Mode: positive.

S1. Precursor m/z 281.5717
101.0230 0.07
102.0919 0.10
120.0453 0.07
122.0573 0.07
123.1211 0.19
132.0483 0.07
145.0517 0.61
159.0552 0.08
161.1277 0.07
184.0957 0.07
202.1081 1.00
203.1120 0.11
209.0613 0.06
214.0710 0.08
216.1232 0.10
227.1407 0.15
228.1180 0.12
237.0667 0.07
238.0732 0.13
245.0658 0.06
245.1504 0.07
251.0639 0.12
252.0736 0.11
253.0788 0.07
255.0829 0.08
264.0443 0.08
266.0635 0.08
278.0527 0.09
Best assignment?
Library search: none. No confident formula. RT = 3.9 min

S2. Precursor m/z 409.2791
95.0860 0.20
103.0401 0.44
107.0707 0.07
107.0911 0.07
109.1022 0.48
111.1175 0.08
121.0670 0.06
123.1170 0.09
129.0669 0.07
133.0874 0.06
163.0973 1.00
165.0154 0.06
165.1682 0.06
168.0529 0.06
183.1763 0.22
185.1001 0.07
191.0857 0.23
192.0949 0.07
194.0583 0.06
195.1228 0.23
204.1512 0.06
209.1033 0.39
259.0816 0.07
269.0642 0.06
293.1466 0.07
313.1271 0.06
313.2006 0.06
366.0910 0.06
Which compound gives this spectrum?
Tentative composition C20H41O8+. This scan alone may not settle the call. RT = 3.9 min.
Assigned peaks: m/z 313.2006 C17H29O5+ | m/z 209.1033 C8H17O6+ | m/z 195.1228 C8H19O5+ | m/z 183.1763 C12H23O+ | m/z 163.0973 C7H15O4+ | m/z 133.0874 C6H13O3+ | m/z 123.1170 C9H15+ | m/z 111.1175 C8H15+ | m/z 109.1022 C8H13+ | m/z 107.0707 C4H11O3+ | m/z 103.0401 C4H7O3+ | m/z 95.0860 C7H11+

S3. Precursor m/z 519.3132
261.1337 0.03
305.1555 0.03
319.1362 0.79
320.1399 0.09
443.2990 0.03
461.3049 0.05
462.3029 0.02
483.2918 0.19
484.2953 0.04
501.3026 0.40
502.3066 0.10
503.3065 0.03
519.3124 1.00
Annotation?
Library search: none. No confident formula. Precursor loses H2O to 501.3026, 2 H2O to 483.2918. RT = 4.0 min

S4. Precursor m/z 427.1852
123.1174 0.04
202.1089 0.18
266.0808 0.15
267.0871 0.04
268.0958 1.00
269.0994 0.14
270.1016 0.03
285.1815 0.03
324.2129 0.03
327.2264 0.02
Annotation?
Tentative composition C23H27N2O6+. RT = 4.0 min.
Assigned peaks: m/z 268.0958 C13H16O6+• | m/z 266.0808 C16H12NO3+ | m/z 202.1089 C9H16NO4+

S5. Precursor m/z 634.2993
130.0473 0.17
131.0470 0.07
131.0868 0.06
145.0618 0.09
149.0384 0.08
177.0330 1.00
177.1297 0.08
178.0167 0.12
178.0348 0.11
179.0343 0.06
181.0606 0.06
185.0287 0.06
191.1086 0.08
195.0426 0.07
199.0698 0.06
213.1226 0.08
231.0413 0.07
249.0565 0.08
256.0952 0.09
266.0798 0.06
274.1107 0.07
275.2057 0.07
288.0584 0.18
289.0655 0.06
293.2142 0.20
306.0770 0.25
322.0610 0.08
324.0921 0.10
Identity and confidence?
Tentative composition C28H48N3O11S+. RT = 4.0 min.
Assigned peaks: m/z 275.2057 C15H31O2S+ | m/z 274.1107 C12H20NO4S+ | m/z 231.0413 C11H7N2O4+ | m/z 191.1086 C12H15O2+ | m/z 181.0606 C8H9N2O3+ | m/z 179.0343 C9H7O4+ | m/z 145.0618 C5H9N2O3+ | m/z 131.0868 C10H11+

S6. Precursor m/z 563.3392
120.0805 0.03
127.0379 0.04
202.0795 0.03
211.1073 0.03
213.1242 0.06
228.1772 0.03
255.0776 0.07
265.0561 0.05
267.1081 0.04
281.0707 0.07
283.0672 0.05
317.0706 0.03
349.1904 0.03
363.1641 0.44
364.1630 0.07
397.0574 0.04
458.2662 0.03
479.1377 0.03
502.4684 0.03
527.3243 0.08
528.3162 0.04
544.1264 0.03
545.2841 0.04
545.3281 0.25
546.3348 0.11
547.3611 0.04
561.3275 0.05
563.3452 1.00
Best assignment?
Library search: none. No confident formula. RT = 4.1 min

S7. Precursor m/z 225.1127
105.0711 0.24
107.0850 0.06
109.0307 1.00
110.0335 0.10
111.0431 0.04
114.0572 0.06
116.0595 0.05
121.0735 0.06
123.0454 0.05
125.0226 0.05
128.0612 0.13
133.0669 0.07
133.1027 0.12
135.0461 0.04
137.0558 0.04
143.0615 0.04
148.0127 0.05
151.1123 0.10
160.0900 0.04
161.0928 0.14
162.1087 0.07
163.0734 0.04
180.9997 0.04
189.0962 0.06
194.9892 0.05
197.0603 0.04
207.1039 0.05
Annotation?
Composition C12H17O4+; not identified further. Another ion of the same compound would help confirm this. Much of the strong signal is not assigned to this ion. RT = 4.1 min

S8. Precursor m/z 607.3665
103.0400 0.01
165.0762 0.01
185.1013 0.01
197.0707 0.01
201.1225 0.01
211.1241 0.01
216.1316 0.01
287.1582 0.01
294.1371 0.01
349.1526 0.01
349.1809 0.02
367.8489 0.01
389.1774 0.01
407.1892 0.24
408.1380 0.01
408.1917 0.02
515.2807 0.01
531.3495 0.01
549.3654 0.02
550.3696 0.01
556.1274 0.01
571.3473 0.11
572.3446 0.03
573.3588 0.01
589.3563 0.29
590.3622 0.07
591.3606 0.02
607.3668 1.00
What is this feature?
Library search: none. No confident formula. Precursor loses H2O to 589.3563, 2 H2O to 571.3473. RT = 4.1 min

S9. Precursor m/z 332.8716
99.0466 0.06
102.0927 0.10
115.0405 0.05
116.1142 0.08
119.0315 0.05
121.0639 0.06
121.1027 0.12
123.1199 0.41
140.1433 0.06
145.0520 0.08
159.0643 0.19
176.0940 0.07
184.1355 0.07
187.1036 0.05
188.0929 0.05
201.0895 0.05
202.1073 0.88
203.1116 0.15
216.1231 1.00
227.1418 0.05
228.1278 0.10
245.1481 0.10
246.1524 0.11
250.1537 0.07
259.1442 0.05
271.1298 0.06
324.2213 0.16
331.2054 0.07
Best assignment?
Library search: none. No confident formula. Low-mass fragments fit 102.0927 C5H12NO+. RT = 4.1 min

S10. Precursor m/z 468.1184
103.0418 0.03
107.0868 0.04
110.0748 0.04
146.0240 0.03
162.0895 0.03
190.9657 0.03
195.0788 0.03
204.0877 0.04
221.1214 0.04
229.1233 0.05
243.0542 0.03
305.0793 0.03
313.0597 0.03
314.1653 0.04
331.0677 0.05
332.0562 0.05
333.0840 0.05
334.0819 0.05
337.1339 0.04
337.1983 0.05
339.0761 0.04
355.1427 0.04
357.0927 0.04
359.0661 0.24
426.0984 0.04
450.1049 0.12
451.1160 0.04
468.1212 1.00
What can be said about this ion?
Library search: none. No confident formula. Precursor loses C5H7NO3 to 339.0761. Low-mass fragments fit 107.0868 C8H11+. RT = 4.2 min

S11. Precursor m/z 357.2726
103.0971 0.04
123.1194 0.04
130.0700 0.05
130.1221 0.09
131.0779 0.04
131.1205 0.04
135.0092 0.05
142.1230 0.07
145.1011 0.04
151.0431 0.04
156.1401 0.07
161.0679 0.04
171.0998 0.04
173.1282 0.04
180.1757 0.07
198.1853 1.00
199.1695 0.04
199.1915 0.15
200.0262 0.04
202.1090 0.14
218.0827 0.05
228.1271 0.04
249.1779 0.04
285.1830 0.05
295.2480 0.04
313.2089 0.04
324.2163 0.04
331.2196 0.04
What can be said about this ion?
Likely formula C19H36N2O4 ([M+H]+, ion C19H37N2O4+). Likely class: Carboxylic acids and derivatives. This scan alone may not settle the call. RT = 4.2 min.
Assigned peaks: m/z 285.1830 C14H25N2O4+ | m/z 202.1090 C9H16NO4+ | m/z 199.1695 C12H23O2+ | m/z 198.1853 C12H24NO+ | m/z 180.1757 C12H22N+ | m/z 173.1282 C8H17N2O2+ | m/z 145.1011 C11H13+ | m/z 142.1230 C8H16NO+ | m/z 130.1221 C7H16NO+

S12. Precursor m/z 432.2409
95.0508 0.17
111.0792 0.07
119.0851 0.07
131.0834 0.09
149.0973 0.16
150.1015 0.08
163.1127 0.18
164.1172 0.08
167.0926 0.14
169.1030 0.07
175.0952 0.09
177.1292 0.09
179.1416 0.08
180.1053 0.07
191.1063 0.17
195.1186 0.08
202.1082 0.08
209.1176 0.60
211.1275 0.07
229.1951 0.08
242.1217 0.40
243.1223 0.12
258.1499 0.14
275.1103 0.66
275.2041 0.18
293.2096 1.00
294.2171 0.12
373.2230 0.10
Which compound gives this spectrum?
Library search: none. No confident formula. Low-mass fragments fit 149.0973 C10H13O+. RT = 4.2 min

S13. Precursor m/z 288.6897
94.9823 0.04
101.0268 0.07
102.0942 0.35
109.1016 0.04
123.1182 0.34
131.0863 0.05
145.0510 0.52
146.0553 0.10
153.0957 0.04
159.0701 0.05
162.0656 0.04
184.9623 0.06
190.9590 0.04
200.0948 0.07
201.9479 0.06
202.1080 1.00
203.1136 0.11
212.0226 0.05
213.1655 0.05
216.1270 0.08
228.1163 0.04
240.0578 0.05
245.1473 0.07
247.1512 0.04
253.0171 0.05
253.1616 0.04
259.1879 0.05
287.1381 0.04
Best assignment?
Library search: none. No confident formula. RT = 4.3 min

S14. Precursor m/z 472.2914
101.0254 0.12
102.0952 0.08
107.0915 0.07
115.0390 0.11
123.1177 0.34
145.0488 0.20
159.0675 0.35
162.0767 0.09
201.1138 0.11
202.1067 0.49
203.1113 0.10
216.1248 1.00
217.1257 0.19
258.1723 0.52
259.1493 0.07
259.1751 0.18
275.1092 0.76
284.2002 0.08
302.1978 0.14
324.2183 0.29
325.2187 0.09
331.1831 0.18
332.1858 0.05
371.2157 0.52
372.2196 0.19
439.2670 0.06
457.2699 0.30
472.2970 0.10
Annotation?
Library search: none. No confident formula. Low-mass fragments fit 123.1177 C9H15+, 115.0390 C5H7O3+. RT = 4.3 min

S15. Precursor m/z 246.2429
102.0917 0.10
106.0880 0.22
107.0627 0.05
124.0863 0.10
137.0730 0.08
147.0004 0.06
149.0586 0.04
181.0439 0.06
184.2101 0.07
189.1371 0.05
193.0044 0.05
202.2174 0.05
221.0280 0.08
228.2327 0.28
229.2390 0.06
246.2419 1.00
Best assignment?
Composition C14H32NO2+; not identified further. RT = 4.3 min

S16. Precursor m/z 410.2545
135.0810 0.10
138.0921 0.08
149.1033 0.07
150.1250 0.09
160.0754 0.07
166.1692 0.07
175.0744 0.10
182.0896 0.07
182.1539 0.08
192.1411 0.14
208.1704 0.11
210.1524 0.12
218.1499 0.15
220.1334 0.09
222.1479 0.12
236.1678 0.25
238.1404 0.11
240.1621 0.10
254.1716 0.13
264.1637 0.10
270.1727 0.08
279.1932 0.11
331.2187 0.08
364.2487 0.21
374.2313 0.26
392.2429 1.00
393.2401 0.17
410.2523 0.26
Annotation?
Tentative composition C22H36NO6+. RT = 4.3 min.
Assigned peaks: m/z 410.2523 C22H36NO6+ (precursor) | m/z 392.2429 C22H34NO5+ | m/z 374.2313 C22H32NO4+ | m/z 364.2487 C21H34NO4+ | m/z 270.1727 C14H24NO4+ | m/z 220.1334 C13H18NO2+ | m/z 208.1704 C13H22NO+ | m/z 182.1539 C11H20NO+ | m/z 160.0754 C10H10NO+ | m/z 138.0921 C8H12NO+ | m/z 135.0810 C9H11O+

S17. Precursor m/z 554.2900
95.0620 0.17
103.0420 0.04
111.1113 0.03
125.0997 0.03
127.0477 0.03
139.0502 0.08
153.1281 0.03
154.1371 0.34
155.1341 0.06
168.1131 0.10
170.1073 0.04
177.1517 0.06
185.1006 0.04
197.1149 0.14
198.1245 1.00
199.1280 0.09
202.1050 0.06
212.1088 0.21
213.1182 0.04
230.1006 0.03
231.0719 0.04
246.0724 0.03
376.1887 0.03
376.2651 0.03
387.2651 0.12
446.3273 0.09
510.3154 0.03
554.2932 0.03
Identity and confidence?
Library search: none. No confident formula. Low-mass fragments fit 168.1131 C8H14N3O+, 139.0502 C6H7N2O2+. RT = 4.3 min

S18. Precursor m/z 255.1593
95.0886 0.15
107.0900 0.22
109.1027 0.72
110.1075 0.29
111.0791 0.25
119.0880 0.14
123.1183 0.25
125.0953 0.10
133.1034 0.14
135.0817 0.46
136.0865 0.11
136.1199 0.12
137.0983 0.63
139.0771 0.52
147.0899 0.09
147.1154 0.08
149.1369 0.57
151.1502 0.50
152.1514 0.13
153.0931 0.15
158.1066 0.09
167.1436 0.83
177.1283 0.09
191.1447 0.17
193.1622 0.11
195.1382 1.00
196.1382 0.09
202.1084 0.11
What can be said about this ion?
Composition C14H23O4+; not identified further. This scan alone may not settle the call. Much of the strong signal is not assigned to this ion. RT = 4.7 min

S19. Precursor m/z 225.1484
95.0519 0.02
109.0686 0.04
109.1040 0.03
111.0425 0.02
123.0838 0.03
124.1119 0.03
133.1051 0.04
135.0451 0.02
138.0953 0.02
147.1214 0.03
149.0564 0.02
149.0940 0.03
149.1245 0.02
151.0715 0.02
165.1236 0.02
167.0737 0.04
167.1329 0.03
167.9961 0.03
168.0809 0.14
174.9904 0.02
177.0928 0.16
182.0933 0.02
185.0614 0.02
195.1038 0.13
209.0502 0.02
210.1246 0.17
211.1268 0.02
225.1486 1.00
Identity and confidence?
Tentative composition C13H21O3+. RT = 4.7 min

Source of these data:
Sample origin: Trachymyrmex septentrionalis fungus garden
Acquired on: maXis
Material: fungus garden
Method: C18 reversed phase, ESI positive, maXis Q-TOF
Extract: dichloromethane:methanol 2:1
Data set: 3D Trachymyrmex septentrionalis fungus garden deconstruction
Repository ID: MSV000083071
